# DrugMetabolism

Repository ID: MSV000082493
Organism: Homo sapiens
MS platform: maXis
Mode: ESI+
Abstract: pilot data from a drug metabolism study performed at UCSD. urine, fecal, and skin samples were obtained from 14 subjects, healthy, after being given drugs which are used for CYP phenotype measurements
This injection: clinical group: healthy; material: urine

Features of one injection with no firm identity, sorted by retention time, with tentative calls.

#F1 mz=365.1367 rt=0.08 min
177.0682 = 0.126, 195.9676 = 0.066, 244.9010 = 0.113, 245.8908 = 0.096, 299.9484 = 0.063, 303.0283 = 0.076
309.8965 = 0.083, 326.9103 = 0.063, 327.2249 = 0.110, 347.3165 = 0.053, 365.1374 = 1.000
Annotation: Ion formula C20H22NaO5+; adduct and structure open. This ion alone may not settle the call.

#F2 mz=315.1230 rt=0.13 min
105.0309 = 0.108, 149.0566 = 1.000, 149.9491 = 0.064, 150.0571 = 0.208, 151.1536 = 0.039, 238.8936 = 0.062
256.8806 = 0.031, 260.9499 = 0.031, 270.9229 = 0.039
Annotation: Ion formula probably C18H19O5+. This scan alone may not settle the call. Much of the strong signal is not assigned to this ion.

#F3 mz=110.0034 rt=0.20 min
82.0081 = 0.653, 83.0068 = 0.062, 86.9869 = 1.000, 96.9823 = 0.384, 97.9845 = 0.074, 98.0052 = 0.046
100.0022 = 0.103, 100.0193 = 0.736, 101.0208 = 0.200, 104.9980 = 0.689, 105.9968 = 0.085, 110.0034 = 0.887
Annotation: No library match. Formula: undetermined. Mass differences fit CO to 82.0081.

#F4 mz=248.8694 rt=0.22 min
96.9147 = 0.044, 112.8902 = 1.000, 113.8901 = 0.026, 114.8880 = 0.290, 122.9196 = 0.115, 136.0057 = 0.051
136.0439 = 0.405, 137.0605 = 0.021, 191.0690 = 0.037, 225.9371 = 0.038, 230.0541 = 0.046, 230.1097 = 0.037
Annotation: Reads as inorganic or metal-containing ion. Confidence 0.80.

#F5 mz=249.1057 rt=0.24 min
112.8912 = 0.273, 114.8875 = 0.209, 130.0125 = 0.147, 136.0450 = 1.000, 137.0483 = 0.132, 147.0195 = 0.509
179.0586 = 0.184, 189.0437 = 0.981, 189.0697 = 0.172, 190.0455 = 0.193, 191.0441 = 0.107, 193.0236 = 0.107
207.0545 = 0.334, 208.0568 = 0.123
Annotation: Ion formula probably C8H14N6NaO2+. This scan alone may not settle the call. Much of the strong signal is not assigned to this ion.

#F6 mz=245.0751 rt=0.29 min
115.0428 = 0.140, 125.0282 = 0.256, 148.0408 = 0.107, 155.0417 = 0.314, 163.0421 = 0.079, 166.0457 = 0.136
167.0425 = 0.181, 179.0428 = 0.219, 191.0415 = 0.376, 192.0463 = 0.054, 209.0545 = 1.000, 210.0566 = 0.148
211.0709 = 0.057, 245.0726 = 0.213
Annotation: [M+H]+ of C9H12N2O6, probably Pseudouridine, O=c1[nH]cc(C2OC(CO)C(O)C2O)c(=O)[nH]1. Confidence 0.84.
Chance of each structure for C9H12N2O6 [M+H]+: Pseudouridine, O=c1[nH]cc(C2OC(CO)C(O)C2O)c(=O)[nH]1, p=84%; something else, p=16%
Peak formulas, by exact mass: 179.0428: C8H7N2O3+ loss of CH6O3; 209.0545: C9H9N2O4+ loss of 2 H2O

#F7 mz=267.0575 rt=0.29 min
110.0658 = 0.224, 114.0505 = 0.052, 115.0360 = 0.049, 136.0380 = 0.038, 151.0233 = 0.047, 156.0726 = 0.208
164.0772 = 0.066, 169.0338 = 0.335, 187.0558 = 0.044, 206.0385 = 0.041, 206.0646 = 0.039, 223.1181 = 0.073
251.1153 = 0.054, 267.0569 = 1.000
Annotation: Ion formula C9H12N2NaO6+; adduct and structure open. This ion alone may not settle the call.

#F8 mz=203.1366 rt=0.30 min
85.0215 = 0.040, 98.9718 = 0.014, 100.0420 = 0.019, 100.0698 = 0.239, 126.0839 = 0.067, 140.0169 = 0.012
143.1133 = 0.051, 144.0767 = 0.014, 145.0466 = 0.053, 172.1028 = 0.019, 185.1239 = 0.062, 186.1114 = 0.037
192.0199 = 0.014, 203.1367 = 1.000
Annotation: C9H19N2O3+; most likely C9H18N2O3 as [M+H]+. No structure assigned.

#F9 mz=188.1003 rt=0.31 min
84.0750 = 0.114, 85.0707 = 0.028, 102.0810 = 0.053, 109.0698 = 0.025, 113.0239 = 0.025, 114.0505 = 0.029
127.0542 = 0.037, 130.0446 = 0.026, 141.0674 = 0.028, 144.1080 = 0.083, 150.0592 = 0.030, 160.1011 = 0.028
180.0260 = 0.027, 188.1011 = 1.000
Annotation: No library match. Formula: undetermined.

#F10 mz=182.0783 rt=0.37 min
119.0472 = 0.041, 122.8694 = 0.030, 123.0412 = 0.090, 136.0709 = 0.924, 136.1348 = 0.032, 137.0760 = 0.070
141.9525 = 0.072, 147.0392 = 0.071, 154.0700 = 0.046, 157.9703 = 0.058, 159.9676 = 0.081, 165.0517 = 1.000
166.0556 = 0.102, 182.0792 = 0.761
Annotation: Ion formula probably C7H13NNaO3+. This scan alone may not settle the call.

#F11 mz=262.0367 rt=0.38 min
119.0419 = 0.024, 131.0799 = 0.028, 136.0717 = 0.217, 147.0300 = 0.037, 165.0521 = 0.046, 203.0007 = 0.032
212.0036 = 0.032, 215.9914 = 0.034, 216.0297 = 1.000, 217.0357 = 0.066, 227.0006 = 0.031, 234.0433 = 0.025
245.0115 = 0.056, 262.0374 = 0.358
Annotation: [M+H]+ of C9H11NO6S, probably tyrosine O-sulfate, NC(Cc1ccc(OS(=O)(=O)O)cc1)C(=O)O. Likely class: Carboxylic acids and derivatives. Confidence 0.71.
Chance of each structure for C9H11NO6S [M+H]+: tyrosine O-sulfate, NC(Cc1ccc(OS(=O)(=O)O)cc1)C(=O)O, p=71%; something else, p=29%
Peak formulas, by exact mass: 165.0521: C9H9O3+ loss of H3NO3S; 216.0297: C8H10NO4S+ loss of CH2O2; 245.0115: C9H9O6S+ loss of NH3; 262.0374: C9H12NO6S+ (precursor)

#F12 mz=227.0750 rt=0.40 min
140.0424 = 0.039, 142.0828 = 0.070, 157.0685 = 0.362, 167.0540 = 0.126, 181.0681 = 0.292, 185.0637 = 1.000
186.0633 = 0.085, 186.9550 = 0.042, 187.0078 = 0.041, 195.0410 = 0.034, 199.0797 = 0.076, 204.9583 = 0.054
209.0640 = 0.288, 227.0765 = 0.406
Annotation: Ion formula probably C8H11N4O4+. This scan alone may not settle the call. Much of the strong signal is not assigned to this ion.

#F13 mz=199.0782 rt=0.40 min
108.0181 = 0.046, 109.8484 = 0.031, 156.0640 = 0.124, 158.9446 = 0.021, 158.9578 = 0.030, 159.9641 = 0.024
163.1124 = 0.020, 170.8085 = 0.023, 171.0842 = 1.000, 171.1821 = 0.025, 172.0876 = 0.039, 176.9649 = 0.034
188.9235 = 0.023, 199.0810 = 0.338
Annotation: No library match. Ranked ion formulas (unconfirmed): C10H15O2S+ (31% of fragment height). Mass differences fit CO to 171.0842.

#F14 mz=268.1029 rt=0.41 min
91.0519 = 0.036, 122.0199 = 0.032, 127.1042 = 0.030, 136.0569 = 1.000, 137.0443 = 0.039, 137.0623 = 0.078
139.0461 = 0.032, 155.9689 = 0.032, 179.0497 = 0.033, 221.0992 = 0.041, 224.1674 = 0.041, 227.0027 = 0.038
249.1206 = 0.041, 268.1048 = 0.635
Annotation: C10H14N5O4+; most likely C10H13N5O4 as [M+H]+. No structure assigned. This scan alone may not settle the call. Confidence 0.87.
Chance of each structure for C10H13N5O4 [M+H]+: Adenosine, Nc1ncnc2c1ncn2C1OC(CO)C(O)C1O, p=18%; 2-(6-aminopurin-9-yl)-5-methoxyoxolane-3,4-diol, COC1OC(n2cnc3c(N)ncnc32)C(O)C1O, p=7%; 2-(hydroxymethyl)-5-(2-imino-1H-purin-9-yl)oxolane-3,4-diol, N=c1nc2c(c[nH]1)ncn2C1OC(CO)C(O)C1O, p=3%; something else, p=72%

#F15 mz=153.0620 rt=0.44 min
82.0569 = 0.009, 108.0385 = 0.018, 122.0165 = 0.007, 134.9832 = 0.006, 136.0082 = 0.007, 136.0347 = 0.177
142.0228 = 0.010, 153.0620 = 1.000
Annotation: Ion formula probably C5H10N2NaO2+. This scan alone may not settle the call. Confidence 0.78.
Peak formulas, by exact mass: 136.0347: C5H7NNaO2+ loss of NH3; 153.0620: C5H10N2NaO2+ (precursor)

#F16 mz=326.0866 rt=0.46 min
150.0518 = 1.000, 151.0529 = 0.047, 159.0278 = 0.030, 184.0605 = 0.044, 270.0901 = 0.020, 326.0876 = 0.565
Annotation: Ion formula C14H16NO8+; adduct and structure open. Likely class: Organooxygen compounds. This scan alone may not settle the call. Confidence 0.97.
Peak formulas, by exact mass: 184.0605: C8H10NO4+; 326.0876: C14H16NO8+ (precursor)

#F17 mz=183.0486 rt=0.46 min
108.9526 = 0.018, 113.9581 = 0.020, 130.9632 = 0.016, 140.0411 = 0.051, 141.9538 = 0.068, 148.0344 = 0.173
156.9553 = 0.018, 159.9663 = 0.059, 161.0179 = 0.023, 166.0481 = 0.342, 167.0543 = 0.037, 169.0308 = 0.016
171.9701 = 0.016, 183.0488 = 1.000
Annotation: Ion formula probably C6H7N4O3+.

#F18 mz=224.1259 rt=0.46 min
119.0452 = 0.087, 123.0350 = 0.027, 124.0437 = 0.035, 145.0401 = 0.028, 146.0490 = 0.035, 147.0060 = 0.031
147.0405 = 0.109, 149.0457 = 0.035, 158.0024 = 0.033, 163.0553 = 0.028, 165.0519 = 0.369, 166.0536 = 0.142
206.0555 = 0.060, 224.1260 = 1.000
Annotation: Ion formula C12H18NO3+; adduct and structure open. This scan alone may not settle the call.

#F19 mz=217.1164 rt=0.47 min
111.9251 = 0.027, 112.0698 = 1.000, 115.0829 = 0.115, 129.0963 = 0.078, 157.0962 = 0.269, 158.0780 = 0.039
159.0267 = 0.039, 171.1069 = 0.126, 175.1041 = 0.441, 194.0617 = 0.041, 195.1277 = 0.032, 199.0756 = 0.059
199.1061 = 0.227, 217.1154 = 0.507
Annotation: Ion formula probably C9H17N2O4+. This scan alone may not settle the call. Much of the strong signal is not assigned to this ion.

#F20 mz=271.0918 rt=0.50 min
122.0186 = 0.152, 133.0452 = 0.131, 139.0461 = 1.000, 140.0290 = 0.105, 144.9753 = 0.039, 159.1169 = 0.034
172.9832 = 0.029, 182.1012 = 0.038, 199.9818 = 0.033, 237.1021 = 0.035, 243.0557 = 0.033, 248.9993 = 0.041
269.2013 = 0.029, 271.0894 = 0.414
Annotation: C11H15N2O6+; most likely C11H14N2O6 as [M+H]+. No structure assigned. This scan alone may not settle the call. Confidence 0.80.
Chance of each structure for C11H14N2O6 [M+H]+: 1 Beta-ribofuranosylpyridin-4-one 3-carboxamide, NC(=O)c1cn(C2OC(CO)C(O)C2O)ccc1=O, p=13%; NC(=O)c1cccn(C2OC(CO)C(O)C2O)c1=O, p=5%; something else, p=82%

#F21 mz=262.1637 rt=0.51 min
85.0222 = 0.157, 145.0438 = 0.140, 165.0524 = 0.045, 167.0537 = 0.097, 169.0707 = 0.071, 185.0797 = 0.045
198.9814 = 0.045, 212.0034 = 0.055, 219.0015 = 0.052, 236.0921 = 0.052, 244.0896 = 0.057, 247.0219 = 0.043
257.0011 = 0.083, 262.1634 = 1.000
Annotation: Ion formula C12H24NO5+; adduct and structure open. This scan alone may not settle the call.

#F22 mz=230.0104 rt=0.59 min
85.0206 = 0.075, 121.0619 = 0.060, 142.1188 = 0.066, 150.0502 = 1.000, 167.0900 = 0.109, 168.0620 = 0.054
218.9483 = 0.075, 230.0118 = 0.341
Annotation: Ion formula probably C8H8NO5S+. This scan alone may not settle the call. Much of the strong signal is not assigned to this ion.

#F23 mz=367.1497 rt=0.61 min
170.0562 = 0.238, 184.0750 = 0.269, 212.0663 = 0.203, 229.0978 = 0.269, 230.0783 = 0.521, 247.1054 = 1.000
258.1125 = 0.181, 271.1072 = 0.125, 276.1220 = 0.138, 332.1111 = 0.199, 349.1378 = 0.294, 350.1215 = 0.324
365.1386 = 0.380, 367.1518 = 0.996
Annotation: Tentatively Tryptophan 2-C-mannoside, NC(Cc1c(C2OC(CO)C(O)C(O)C2O)[nH]c2ccccc12)C(=O)O or a related isomer (C17H22N2O7, [M+H]+). Confidence 0.65.
Chance of each structure for C17H22N2O7 [M+H]+: Tryptophan 2-C-mannoside, NC(Cc1c(C2OC(CO)C(O)C(O)C2O)[nH]c2ccccc12)C(=O)O, p=39%; O=C(O)C1Cc2c([nH]c3ccccc23)C(C(O)C(O)C(O)C(O)CO)N1, p=9%; something else, p=52%
Peak formulas, by exact mass: 184.0750: C12H10NO+; 229.0978: C13H13N2O2+; 230.0783: C13H12NO3+; 247.1054: C13H15N2O3+; 258.1125: C15H16NO3+; 271.1072: C15H15N2O3+ loss of C2H8O4; 276.1220: C15H18NO4+ loss of C2H5NO3; 332.1111: C17H18NO6+ loss of H2O + NH3; 349.1378: C17H21N2O6+ loss of H2O; 350.1215: C17H20NO7+ loss of NH3; 367.1518: C17H23N2O7+ (precursor)

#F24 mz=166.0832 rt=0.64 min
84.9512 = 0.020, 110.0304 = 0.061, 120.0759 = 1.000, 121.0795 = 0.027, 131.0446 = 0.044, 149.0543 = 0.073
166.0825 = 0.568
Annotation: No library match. Ranked ion formulas (unconfirmed): C4H12N3O4+ (77% of fragment height). If right, neutral C4H11N3O4, [M+H]+. Assuming C4H12N3O4+: assigned ions: 149.0543 C4H9N2O4+, 131.0446 C4H7N2O3+, 120.0759 C3H10N3O2+.

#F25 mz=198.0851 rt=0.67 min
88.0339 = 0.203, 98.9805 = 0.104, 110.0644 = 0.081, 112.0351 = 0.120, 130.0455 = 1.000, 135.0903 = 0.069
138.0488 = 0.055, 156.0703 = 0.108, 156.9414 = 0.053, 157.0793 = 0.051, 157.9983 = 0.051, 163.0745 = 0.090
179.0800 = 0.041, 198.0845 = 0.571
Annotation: Ion formula C8H12N3O3+; adduct and structure open. This scan alone may not settle the call. Much of the strong signal is not assigned to this ion.

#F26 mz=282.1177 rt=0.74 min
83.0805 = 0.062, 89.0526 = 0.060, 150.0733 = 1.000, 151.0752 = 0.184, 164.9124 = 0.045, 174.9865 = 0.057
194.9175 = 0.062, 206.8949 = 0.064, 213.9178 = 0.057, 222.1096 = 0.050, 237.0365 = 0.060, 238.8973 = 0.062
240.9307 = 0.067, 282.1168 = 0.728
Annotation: Ion formula C11H16N5O4+; adduct and structure open. Likely class: Purine nucleosides. This scan alone may not settle the call. Confidence 0.91.

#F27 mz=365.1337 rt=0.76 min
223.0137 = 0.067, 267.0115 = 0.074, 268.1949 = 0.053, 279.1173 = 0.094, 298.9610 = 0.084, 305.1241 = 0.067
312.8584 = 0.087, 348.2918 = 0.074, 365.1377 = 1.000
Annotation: Ion formula probably C20H22NaO5+. This ion alone may not settle the call.

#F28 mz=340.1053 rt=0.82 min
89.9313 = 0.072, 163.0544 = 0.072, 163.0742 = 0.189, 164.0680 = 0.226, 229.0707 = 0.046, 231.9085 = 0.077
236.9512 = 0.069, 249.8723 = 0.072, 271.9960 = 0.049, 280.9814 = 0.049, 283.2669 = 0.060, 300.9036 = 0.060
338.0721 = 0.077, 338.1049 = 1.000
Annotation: Ion formula probably C15H18NO8+. This scan alone may not settle the call. Much of the strong signal is not assigned to this ion.

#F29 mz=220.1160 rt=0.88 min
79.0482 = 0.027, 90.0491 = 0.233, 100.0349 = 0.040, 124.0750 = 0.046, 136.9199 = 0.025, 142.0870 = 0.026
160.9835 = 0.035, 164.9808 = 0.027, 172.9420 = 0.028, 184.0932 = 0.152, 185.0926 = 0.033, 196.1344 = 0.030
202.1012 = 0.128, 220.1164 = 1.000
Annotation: Ion formula C9H18NO5+; adduct and structure open. This scan alone may not settle the call.
